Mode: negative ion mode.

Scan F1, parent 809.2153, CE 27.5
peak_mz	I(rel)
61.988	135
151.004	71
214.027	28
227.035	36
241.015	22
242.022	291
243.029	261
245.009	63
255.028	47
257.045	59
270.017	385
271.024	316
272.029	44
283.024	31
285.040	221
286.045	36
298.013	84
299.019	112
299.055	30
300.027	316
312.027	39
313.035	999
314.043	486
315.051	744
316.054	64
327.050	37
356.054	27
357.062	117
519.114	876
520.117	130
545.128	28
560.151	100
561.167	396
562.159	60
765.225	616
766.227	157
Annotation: Tentative composition C36H41O21-.

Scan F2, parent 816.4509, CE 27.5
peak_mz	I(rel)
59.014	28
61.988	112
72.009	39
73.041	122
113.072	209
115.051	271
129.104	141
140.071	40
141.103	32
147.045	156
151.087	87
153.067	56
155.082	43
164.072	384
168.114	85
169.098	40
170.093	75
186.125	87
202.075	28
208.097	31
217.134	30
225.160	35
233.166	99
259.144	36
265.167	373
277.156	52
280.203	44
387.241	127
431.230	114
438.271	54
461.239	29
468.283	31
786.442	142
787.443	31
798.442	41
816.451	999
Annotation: Precursor loses H2O to 798.442, CH2O to 786.442. Fragments with one fitting formula: 168.114 C8H14N3O-, 153.067 C7H9N2O2-, 129.104 C6H13N2O-, 115.051 C4H7N2O2-, 113.072 C5H9N2O-, 73.041 C2H5N2O-, 72.009 C2H2NO2-, 59.014 C2H3O2-. No confident formula. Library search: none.

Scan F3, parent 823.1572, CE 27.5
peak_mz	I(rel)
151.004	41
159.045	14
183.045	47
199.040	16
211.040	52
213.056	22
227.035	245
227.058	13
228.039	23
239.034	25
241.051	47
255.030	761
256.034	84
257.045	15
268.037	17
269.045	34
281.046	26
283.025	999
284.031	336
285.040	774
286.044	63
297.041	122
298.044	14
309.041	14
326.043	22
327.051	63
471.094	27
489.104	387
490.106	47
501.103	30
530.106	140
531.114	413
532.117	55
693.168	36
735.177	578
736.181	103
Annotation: Tentative composition C35H35O23-.

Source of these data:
Species named by the depositors: Sedum alfredii
MS platform: Q Exactive
Project: Reference metabolome of Sedum alfredii, several tissues, redundant spectra removed
